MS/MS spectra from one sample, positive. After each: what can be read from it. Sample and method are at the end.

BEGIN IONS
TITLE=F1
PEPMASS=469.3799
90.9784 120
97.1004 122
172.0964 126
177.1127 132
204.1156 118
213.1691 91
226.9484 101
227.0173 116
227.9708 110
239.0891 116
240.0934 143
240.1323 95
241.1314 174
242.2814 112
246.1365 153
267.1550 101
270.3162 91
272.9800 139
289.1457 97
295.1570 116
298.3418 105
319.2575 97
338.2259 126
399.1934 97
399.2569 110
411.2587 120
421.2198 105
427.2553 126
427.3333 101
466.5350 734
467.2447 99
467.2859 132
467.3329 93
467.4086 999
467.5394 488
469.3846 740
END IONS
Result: Mass differences fit C3H6 to 427.3333. By mass alone: 97.1004 C7H13+. Formula: undetermined. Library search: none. RT 596 s.

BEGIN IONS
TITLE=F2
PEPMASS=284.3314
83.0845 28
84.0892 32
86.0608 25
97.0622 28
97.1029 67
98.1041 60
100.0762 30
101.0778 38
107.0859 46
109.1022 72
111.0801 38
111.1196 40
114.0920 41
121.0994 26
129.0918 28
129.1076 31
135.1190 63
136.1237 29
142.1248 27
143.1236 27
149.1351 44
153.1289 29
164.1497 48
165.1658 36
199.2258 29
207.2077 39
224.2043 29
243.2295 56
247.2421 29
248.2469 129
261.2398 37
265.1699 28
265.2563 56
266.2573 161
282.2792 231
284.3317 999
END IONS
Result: By mass alone: 83.0845 C6H11+. Formula: undetermined. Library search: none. RT 450 s.

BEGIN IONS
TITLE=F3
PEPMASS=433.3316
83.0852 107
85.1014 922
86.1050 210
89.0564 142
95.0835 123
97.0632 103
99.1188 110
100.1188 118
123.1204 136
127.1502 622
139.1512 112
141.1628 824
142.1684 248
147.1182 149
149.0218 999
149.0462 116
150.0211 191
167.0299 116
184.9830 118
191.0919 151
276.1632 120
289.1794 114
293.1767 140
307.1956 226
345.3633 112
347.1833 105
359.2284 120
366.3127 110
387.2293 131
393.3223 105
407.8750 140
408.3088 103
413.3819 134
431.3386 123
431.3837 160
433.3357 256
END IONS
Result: Likely formula C27H44O4 ([M+H]+, ion C27H45O4+). Some main peaks are unassigned, so the spectrum may be mixed. RT 552 s.

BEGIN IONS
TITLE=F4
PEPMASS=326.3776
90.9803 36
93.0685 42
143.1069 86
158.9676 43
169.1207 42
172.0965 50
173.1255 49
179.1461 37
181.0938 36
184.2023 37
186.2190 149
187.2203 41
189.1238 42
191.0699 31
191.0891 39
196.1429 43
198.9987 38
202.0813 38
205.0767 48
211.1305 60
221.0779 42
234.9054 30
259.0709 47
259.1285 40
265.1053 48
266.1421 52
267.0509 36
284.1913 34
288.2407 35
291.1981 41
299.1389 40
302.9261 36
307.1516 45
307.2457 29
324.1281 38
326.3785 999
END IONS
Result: Best ion formula, uncertain: C22H48N+. This scan alone may not settle the call. RT 587 s.

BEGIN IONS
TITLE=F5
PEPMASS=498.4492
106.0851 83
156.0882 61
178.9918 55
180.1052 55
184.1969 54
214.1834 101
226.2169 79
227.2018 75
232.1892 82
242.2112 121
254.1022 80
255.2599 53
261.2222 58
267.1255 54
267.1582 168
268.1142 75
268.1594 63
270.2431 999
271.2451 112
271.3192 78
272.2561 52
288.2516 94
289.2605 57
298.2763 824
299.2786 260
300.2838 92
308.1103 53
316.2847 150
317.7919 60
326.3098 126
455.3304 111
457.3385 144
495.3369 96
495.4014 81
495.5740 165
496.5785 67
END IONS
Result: Best ion formula, uncertain: C30H60NO4+. This scan alone may not settle the call. RT 567 s.

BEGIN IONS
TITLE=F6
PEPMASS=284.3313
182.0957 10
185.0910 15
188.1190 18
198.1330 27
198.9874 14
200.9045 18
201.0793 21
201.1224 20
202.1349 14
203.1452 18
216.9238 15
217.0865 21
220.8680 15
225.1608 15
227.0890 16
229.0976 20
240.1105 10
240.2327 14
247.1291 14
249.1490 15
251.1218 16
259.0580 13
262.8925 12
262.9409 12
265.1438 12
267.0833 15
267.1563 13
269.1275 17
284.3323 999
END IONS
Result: Best ion formula, uncertain: C19H42N+. RT 580 s.

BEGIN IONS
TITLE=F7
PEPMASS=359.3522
86.1076 56
89.0604 403
91.0523 59
99.1167 53 C7H15+
107.0706 999 C4H11O3+
108.0745 94
108.8840 39
108.9234 40
113.1327 71 C8H17+
114.1339 38
127.1478 47 C9H19+
169.1956 53 C12H25+
198.2225 66
253.2861 36
261.1419 44
274.0779 73
275.1453 61
291.3133 54
297.3191 35
305.2243 34
307.1898 40
324.3569 36
339.2428 43
341.3368 47
343.2972 43
357.2611 595
359.3559 50 C22H47O3+ (precursor)
END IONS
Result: Best ion formula, uncertain: C22H47O3+. RT 537 s.
Chance of each structure for C22H46O3 [M+H]+: 17% 2-(2-octadecoxyethoxy)ethanol, CCCCCCCCCCCCCCCCCCOCCOCCO; 16% 2-methoxy-3-octadecoxypropan-1-ol, CCCCCCCCCCCCCCCCCCOCC(CO)OC; 9% 2-[2-(16-methylheptadecoxy)ethoxy]ethanol, CC(C)CCCCCCCCCCCCCCCOCCOCCO; 9% 1-methoxy-3-octadecoxypropan-2-ol, CCCCCCCCCCCCCCCCCCOCC(O)COC; 49% something else

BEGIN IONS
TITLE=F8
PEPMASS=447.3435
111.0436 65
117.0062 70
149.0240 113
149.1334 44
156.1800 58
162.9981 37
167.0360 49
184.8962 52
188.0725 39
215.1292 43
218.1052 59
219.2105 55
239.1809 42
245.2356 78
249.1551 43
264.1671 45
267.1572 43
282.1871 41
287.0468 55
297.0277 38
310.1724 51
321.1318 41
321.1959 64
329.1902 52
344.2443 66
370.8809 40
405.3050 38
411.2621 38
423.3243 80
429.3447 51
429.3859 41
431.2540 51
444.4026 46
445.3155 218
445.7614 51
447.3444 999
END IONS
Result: Best ion formula, uncertain: C26H48NaO4+. This ion alone may not settle the call. RT 571 s.

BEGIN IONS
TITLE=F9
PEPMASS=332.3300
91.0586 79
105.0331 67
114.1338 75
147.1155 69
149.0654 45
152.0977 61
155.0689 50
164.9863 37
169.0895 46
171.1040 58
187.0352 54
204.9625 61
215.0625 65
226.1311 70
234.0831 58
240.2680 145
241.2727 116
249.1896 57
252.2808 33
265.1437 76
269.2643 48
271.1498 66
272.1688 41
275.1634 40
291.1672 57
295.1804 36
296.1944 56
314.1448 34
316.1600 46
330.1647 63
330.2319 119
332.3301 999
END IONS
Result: [M]+ of C23H42N; a weak lead is Benzyl-dimethyl-tetradecylammonium, CCCCCCCCCCCCCC[N+](C)(C)Cc1ccccc1 or something close to it. RT 570 s.

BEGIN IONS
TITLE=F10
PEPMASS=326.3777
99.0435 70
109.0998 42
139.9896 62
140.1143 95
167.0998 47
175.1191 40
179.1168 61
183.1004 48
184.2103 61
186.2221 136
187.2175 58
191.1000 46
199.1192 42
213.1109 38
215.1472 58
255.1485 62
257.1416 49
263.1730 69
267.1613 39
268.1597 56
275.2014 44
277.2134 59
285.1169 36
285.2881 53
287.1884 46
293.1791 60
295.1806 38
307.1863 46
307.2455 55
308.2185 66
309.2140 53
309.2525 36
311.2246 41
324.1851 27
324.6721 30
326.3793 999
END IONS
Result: Best ion formula, uncertain: C22H48N+. RT 556 s.

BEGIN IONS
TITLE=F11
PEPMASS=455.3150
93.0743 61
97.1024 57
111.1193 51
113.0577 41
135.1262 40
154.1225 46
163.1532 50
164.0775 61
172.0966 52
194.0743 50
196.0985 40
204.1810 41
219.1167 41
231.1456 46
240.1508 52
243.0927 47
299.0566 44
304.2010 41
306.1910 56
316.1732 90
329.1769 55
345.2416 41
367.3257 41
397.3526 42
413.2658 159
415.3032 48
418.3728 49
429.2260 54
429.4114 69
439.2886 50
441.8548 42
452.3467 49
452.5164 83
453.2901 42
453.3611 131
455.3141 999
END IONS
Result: Ion formula C27H44NaO4+; adduct and structure open. This ion alone may not settle the call. RT 550 s.

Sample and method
Listed for the study as a whole: Homo sapiens, environmental samples
Mass spectrometer: maXis
Preparation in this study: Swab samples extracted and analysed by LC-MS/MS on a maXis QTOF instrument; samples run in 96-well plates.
This injection: material: house floor surface
Project: Amazon skin and environmental samples
Repository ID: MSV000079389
